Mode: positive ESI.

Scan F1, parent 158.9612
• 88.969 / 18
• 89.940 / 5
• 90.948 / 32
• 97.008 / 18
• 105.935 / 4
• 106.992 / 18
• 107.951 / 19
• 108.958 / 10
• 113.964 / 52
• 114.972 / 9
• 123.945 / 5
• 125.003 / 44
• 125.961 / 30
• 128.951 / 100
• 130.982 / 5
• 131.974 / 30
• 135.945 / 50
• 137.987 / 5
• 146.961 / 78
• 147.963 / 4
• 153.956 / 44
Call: Likely inorganic or metal-containing ion. (p = 0.80). Elutes at 0.8 min.

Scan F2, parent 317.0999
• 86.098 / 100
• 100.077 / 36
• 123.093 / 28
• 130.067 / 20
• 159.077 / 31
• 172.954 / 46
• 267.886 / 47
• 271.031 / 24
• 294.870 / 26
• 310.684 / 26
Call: Low-mass fragments fit 123.093 C7H11N2+, 86.098 C5H12N+. Commonly read as 86.098 (leucine or isoleucine immonium), though other structures fit. Elutes at 0.9 min.

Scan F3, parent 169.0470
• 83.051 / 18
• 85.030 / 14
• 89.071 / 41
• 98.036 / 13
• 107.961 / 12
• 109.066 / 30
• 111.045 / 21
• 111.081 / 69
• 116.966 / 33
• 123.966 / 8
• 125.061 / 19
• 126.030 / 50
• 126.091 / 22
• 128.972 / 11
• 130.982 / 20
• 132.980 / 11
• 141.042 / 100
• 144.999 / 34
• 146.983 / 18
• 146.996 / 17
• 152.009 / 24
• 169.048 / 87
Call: Ion formula probably C6H10NaO4+. A better scan would help confirm this. Elutes at 0.8 min.

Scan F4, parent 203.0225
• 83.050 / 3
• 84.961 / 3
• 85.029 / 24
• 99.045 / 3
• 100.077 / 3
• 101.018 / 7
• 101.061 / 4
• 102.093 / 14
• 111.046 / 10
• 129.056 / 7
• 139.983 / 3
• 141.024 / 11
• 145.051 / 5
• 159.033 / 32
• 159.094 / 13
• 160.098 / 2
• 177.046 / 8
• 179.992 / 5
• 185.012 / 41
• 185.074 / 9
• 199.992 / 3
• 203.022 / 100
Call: Losses from the precursor: H2O to 185.012, CO2 to 159.033. Low-mass fragments fit 99.045 C5H7O2+, 85.029 C4H5O2+, 83.050 C5H7O+. Elutes at 0.9 min.

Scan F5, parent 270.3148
• 89.060 / 6
• 103.040 / 8
• 123.092 / 72
• 149.073 / 7
• 156.175 / 100 = C10H22N+
• 157.178 / 6
• 186.224 / 8
• 192.077 / 8
• 209.104 / 8
• 253.068 / 9
• 270.315 / 80 = precursor
Call: Ion formula probably C18H40N+. (p = 0.60). Elutes at 0.8 min.
Possible structures for C18H40N [M]+ (probability): dihexyl(dipropyl)azanium, CCCCCC[N+](CCC)(CCC)CCCCCC, p=0.27; something else, p=0.73

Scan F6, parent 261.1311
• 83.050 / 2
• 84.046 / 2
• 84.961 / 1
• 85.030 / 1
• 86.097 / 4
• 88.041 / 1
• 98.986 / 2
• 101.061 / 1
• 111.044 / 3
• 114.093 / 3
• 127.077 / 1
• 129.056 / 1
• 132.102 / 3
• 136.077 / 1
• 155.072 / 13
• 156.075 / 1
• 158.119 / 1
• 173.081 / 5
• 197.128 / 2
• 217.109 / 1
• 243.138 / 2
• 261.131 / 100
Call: Low-mass fragments fit 86.097 C5H12N+, 83.050 C5H7O+. Commonly read as 86.097 (leucine or isoleucine immonium), though other structures fit. Elutes at 0.8 min.

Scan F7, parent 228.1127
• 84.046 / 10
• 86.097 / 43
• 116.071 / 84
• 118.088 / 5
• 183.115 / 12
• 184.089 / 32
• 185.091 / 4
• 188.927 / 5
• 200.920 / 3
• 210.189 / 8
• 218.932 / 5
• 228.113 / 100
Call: Low-mass fragments fit 86.097 C5H12N+, 84.046 C4H6NO+. Commonly read as 86.097 (leucine or isoleucine immonium), though other structures fit. Elutes at 1.0 min.

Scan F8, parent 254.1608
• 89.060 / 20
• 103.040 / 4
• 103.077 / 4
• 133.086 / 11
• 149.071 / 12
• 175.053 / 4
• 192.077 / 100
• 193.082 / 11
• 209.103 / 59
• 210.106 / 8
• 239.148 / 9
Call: Losses from the precursor: C2H7N to 209.103. Low-mass fragments fit 89.060 C4H9O2+. Commonly read as 89.060 (polyethylene glycol unit), though other structures fit. Elutes at 0.8 min.

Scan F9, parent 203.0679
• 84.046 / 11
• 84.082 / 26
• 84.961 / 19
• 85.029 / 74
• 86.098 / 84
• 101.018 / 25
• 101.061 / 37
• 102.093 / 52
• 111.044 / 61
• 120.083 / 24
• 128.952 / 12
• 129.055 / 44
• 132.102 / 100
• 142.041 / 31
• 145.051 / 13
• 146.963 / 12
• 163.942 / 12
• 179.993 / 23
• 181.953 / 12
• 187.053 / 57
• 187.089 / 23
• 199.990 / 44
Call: Low-mass fragments fit 101.061 C5H9O2+, 85.029 C4H5O2+, 84.046 C4H6NO+. Elutes at 0.7 min.

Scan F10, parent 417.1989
• 149.073 / 9
• 155.072 / 5
• 175.053 / 4
• 192.076 / 100 = C9H10N3O2+
• 193.080 / 13
• 209.103 / 57 = C9H13N4O2+
• 210.107 / 7
• 289.040 / 6
Call: Ion formula probably C18H25N8O4+. This ion alone may not settle the call. (p = 0.85). Elutes at 0.8 min.

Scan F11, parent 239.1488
• 88.040 / 5
• 89.060 / 100 = C4H9O2+
• 90.064 / 7
• 130.984 / 5
• 133.086 / 45
• 134.091 / 5
• 171.924 / 6
• 177.114 / 4
• 192.077 / 8
• 194.943 / 5
• 195.126 / 4
• 197.029 / 18
• 203.912 / 8
• 209.106 / 5
• 215.915 / 7
• 216.999 / 5
• 233.926 / 6
• 239.150 / 10 = precursor
Call: C10H23O6+; most likely C10H22O6 as [M+H]+. No structure assigned. (p = 0.89). Elutes at 0.8 min.
Possible structures for C10H22O6 [M+H]+ (probability): pentaethylene glycol, OCCOCCOCCOCCOCCO, p=0.43; something else, p=0.57

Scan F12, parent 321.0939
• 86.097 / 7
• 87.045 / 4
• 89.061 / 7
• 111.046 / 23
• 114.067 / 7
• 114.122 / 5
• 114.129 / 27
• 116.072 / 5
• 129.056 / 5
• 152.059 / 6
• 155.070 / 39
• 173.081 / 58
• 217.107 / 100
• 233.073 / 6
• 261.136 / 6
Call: Low-mass fragments fit 89.061 C4H9O2+, 86.097 C5H12N+. Elutes at 0.7 min.

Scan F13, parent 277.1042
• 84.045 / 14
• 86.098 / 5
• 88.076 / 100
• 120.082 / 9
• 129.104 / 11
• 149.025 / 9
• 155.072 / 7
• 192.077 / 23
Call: Low-mass fragments fit 88.076 C4H10NO+, 84.045 C4H6NO+. Elutes at 1.0 min.

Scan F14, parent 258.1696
• 81.071 / 8
• 83.050 / 1 = C5H7O+
• 84.082 / 7 = C5H10N+
• 87.041 / 2
• 87.045 / 9 = C4H7O2+
• 89.061 / 2 = C4H9O2+
• 99.045 / 1 = C5H7O2+
• 104.107 / 11 = C5H14NO+
• 111.045 / 2 = C6H7O2+
• 114.092 / 1 = C6H12NO+
• 123.117 / 29 = C9H15+
• 124.121 / 2
• 125.061 / 1
• 129.056 / 2 = C6H9O3+
• 140.070 / 5 = C7H10NO2+
• 140.145 / 5
• 151.089 / 6
• 155.072 / 12
• 170.062 / 1
• 215.095 / 5
• 236.945 / 1
• 258.170 / 100 = precursor
Call: Ion formula probably C13H24NO4+. (p = 0.71). Elutes at 0.9 min.
Possible structures for C13H23NO4 [M+H]+ (probability): 4-oxo-4-(2,2,6,6-tetramethylpiperidin-4-yl)oxybutanoic acid, CC1(C)CC(OC(=O)CCC(=O)O)CC(C)(C)N1, p=0.17; something else, p=0.83

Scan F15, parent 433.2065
• 83.050 / 7 = C5H7O+
• 111.044 / 15 = C6H7O2+
• 127.075 / 5 = C7H11O2+
• 129.055 / 4 = C6H9O3+
• 155.070 / 100
• 156.073 / 10
• 173.081 / 21 = C8H13O4+
• 217.107 / 16 = C10H17O5+
• 389.180 / 9 = C18H29O9+ (loss of C2H4O)
• 433.206 / 35 = precursor
Call: Tentatively 1,4,7,14,17,20-hexaoxacyclohexacosane-8,13,21,26-tetrone, O=C1CCCCC(=O)OCCOCCOC(=O)CCCCC(=O)OCCOCCO1 (C20H32O10, [M+H]+). Class: Carboxylic acids and derivatives. (p = 0.67). Elutes at 0.9 min.
Possible structures for C20H32O10 [M+H]+ (probability): 1,4,7,14,17,20-hexaoxacyclohexacosane-8,13,21,26-tetrone, O=C1CCCCC(=O)OCCOCCOC(=O)CCCCC(=O)OCCOCCO1, p=0.67; something else, p=0.33

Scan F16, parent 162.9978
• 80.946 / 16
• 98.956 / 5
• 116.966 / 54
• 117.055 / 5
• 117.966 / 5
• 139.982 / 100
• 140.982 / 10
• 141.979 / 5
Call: Likely inorganic or metal-containing ion. (p = 0.80). Elutes at 1.0 min.

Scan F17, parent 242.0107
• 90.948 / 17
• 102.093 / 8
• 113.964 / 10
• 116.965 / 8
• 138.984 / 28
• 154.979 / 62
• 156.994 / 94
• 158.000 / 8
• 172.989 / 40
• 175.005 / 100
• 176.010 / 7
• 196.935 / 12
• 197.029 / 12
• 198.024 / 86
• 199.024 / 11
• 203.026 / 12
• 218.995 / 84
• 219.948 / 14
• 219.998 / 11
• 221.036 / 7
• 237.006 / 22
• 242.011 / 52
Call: Likely iron adduct ion: FeC8H12NO4+. (p = 0.91). Elutes at 0.8 min.

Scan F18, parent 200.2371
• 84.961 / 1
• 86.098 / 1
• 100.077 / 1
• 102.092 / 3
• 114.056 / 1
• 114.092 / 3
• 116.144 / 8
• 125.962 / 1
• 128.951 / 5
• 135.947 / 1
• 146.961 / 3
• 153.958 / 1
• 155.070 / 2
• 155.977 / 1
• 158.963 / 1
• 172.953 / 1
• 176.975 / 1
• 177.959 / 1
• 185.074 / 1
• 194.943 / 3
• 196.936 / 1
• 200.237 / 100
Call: Ion formula C13H30N+; adduct and structure open. Elutes at 0.8 min.

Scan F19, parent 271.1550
• 106.067 / 5 = C7H8N+
• 123.092 / 100 = C7H11N2+
• 124.095 / 8
• 149.073 / 6
• 156.175 / 13
Call: Ion formula probably C15H19N4O+. (p = 0.70). Elutes at 0.9 min.
Possible structures for C15H18N4O [M+H]+ (probability): 1,3-bis(5-amino-2-methylphenyl)urea, Cc1ccc(N)cc1NC(=O)Nc1cc(N)ccc1C, p=0.45; 1,3-bis(3-amino-4-methylphenyl)urea, Cc1ccc(NC(=O)Nc2ccc(C)c(N)c2)cc1N, p=0.05; 1,3-bis(3-amino-2-methylphenyl)urea, Cc1c(N)cccc1NC(=O)Nc1cccc(N)c1C, p=0.03; something else, p=0.47

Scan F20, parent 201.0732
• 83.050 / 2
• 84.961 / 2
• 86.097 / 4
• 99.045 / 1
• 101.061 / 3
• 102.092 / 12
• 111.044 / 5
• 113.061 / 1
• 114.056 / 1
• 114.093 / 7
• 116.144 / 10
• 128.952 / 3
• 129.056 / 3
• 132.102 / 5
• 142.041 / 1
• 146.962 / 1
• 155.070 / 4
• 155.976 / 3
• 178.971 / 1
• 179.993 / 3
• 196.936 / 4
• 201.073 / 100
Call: Low-mass fragments fit 101.061 C5H9O2+. Elutes at 0.7 min.

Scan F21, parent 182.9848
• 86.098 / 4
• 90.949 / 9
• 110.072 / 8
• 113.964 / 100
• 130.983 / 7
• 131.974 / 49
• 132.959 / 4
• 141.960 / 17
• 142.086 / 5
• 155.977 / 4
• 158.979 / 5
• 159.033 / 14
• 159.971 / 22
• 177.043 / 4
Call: Likely inorganic or metal-containing ion. (p = 0.80). Elutes at 0.8 min.

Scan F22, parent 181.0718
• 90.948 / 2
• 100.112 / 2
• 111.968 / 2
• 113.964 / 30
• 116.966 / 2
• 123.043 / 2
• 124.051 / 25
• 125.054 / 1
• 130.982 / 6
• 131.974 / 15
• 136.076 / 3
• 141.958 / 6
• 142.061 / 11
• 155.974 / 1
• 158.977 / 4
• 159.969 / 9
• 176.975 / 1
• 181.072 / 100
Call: Ion formula C7H9N4O2+; adduct and structure open. Elutes at 0.9 min.

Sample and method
Species: Homo sapiens
Mass spectrometer: Q Exactive
Study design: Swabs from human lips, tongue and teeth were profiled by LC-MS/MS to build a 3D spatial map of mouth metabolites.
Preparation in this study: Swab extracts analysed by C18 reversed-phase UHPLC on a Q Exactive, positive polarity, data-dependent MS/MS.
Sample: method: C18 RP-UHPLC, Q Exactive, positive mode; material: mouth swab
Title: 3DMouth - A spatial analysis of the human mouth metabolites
Tags: Human, Swab, Mouth, Teeth
Repository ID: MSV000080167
